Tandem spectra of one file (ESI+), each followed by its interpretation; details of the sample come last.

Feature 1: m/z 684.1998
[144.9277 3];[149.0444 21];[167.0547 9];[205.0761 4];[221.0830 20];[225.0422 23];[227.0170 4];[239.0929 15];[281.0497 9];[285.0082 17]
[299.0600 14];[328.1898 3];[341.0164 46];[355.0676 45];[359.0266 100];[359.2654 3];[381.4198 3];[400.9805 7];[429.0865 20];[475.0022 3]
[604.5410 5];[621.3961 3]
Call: Reads as siloxane background ion. Estimated probability 0.95. It comes off at 90 s.

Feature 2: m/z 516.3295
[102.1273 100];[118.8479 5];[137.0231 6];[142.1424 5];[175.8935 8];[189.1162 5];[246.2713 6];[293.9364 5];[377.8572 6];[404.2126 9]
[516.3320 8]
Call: Low-mass fragments fit 102.1273 C6H16N+. Candidate ion formulas, none certain: C30H46NO6+, score 0.26. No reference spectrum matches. It comes off at 62 s.

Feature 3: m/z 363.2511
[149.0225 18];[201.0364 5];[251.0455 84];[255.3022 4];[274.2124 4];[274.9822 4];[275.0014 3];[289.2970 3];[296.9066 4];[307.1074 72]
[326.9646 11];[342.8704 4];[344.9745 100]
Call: Tentative composition C22H35O4+. Much of the strong signal is not assigned to this ion. It comes off at 163 s.

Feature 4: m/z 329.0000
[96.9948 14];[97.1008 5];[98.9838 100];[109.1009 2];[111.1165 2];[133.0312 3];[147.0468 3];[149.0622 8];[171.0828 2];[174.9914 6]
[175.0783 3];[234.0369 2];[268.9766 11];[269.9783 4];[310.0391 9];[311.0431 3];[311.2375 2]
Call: Tentative composition C10H14KN2O4S2+. Estimated probability 0.50. It comes off at 99 s.
Possible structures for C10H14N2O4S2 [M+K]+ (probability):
  sultiame, NS(=O)(=O)c1ccc(N2CCCCS2(=O)=O)cc1 (0.43)
  something else (0.57)
Peaks:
  149.0622 C6H13O2S+
  98.9838 C2H4KO2+
  97.1008 C7H13+
  96.9948 CH5O3S+

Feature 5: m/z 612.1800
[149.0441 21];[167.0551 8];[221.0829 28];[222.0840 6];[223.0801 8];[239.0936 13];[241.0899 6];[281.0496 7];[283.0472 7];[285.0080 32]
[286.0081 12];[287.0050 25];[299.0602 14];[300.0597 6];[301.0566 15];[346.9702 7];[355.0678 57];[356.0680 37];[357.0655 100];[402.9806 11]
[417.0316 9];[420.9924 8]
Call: Reads as siloxane background ion. This scan alone may not settle the call. Estimated probability 0.84. It comes off at 227 s.

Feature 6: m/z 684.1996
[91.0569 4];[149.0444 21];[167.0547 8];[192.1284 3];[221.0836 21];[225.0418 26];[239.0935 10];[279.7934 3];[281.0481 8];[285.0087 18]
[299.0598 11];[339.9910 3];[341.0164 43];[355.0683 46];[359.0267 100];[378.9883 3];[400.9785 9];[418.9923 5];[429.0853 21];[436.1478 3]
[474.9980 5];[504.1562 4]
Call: Reads as siloxane background ion. Estimated probability 0.95. It comes off at 161 s.

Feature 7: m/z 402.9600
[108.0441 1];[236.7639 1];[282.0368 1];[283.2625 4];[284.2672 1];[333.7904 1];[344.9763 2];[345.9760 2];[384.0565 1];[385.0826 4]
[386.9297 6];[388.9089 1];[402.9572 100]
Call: Reads as inorganic or metal-containing ion. This scan alone may not settle the call. Estimated probability 0.70. It comes off at 184 s.

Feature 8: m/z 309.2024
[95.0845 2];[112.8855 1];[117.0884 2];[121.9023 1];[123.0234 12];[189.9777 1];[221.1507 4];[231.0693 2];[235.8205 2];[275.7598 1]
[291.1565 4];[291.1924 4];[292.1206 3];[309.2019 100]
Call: Neutral losses: H2O to 291.1924. Low-mass fragments fit 95.0845 C7H11+. No confident formula. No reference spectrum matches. It comes off at 135 s.

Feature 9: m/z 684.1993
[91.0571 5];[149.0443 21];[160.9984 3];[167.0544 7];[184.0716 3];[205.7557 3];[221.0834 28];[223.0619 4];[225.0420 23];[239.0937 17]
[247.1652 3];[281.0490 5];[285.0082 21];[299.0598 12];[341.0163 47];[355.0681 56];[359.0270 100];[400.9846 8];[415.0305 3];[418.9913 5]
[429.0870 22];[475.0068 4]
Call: Reads as siloxane background ion. Estimated probability 0.95. It comes off at 223 s.

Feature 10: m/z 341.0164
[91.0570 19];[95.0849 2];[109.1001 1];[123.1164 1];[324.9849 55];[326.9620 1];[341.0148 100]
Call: Reads as inorganic or metal-containing ion. This scan alone may not settle the call. Estimated probability 0.78. It comes off at 214 s.

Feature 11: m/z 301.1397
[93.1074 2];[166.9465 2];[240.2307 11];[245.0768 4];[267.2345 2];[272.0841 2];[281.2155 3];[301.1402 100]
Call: Tentative composition C16H22NaO4+. It comes off at 111 s.

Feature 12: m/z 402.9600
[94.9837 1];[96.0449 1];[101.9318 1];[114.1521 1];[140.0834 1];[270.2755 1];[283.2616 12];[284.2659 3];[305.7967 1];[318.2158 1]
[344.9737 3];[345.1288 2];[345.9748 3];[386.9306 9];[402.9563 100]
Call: Reads as inorganic or metal-containing ion. This scan alone may not settle the call. Estimated probability 0.78. It comes off at 123 s.

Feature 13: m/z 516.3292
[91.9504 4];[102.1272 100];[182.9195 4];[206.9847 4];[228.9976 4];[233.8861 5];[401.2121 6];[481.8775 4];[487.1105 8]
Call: Low-mass fragments fit 102.1272 C6H16N+. Candidate ion formulas, none certain: C30H46NO6+, score 0.11. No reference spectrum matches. It comes off at 182 s.

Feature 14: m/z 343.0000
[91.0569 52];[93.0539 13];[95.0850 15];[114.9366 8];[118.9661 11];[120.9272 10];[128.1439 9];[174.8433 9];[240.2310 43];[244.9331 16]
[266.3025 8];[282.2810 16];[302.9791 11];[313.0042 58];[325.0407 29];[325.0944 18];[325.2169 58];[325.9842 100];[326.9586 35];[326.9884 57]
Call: Low-mass fragments fit 95.0850 C7H11+, 93.0539 C3H9O3+. No confident formula. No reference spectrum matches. It comes off at 114 s.

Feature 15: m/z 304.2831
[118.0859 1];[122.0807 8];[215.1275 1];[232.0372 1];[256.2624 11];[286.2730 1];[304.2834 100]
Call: [M+H]+ of C17H37NO3; a weak lead is N,N-bis(2-hydroxyethyl)tridecan-1-amine oxide, CCCCCCCCCCCCC[N+]([O-])(CCO)CCO or something close to it. Likely class: Organonitrogen compounds. Estimated probability 0.52. It comes off at 93 s.
Possible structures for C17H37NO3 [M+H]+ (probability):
  N,N-bis(2-hydroxyethyl)tridecan-1-amine oxide, CCCCCCCCCCCCC[N+]([O-])(CCO)CCO (0.39)
  something else (0.61)
Peaks:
  304.2834 C17H38NO3+ (precursor)
  286.2730 C17H36NO2+
  256.2624 C16H34NO+
  122.0807 C4H12NO3+
  118.0859 C5H12NO2+

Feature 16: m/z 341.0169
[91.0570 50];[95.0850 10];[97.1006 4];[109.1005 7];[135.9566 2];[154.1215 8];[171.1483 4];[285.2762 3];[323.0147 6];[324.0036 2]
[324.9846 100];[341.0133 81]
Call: Low-mass fragments fit 109.1005 C8H13+, 95.0850 C7H11+. No confident formula. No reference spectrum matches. It comes off at 110 s.

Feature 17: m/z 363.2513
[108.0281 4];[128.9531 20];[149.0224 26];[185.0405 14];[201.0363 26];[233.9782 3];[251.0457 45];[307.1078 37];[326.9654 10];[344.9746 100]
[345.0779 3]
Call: Tentative composition C22H35O4+. Much of the strong signal is not assigned to this ion. It comes off at 229 s.

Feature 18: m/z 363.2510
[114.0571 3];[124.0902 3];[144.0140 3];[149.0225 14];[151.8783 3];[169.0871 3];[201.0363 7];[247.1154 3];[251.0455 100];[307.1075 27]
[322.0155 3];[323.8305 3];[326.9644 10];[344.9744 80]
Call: Tentative composition C22H35O4+. Much of the strong signal is not assigned to this ion. It comes off at 89 s.

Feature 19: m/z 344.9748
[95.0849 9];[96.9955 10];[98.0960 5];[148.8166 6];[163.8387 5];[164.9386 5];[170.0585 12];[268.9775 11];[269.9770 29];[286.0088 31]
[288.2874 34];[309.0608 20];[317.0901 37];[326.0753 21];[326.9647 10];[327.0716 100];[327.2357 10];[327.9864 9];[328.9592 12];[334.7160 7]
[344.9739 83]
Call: Neutral losses: H2O to 326.9647. Low-mass fragments fit 98.0960 C6H12N+, 95.0849 C7H11+. No confident formula. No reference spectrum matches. It comes off at 210 s.

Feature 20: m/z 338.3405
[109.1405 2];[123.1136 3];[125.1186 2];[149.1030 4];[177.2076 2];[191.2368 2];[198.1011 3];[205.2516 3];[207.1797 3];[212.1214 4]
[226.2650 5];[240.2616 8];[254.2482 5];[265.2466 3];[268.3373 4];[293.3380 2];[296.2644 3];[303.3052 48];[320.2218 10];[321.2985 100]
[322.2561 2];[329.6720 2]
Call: Tentative composition C22H44NO+. This scan alone may not settle the call. Much of the strong signal is not assigned to this ion. It comes off at 193 s.

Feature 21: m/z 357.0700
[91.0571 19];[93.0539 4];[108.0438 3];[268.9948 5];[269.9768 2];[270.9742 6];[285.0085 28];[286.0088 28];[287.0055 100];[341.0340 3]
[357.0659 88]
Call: Candidate ion formulas, none certain: C17H13N2O7+, score 0.53. Top candidate: [M+H]+ of C17H12N2O7. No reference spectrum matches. It comes off at 70 s.

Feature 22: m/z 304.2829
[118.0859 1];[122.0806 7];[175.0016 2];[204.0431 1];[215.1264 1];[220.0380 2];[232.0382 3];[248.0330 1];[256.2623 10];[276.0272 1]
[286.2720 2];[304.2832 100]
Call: [M+H]+ of C17H37NO3; a weak lead is N,N-bis(2-hydroxyethyl)tridecan-1-amine oxide, CCCCCCCCCCCCC[N+]([O-])(CCO)CCO or something close to it. Estimated probability 0.66. It comes off at 158 s.
Possible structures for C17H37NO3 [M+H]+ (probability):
  N,N-bis(2-hydroxyethyl)tridecan-1-amine oxide, CCCCCCCCCCCCC[N+]([O-])(CCO)CCO (0.66)
  CC(C)CCCCCCCCCC[N+]([O-])(CCO)CCO (in silico) (0.03)
  something else (0.31)
Peaks:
  304.2832 C17H38NO3+ (precursor)
  286.2720 C17H36NO2+
  256.2623 C16H34NO+
  122.0806 C4H12NO3+
  118.0859 C5H12NO2+

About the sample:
Organism: Homo sapiens
Acquired on: LTQ Orbitrap Velos
Preparation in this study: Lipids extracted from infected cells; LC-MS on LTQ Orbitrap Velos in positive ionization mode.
Method: lipidomics, positive ionization, LTQ Orbitrap Velos
Treatment: icSARS-CoV infection
Material: cells
Time: 12 h post-infection
Dose: MOI 5
Strain: 2B4
Project: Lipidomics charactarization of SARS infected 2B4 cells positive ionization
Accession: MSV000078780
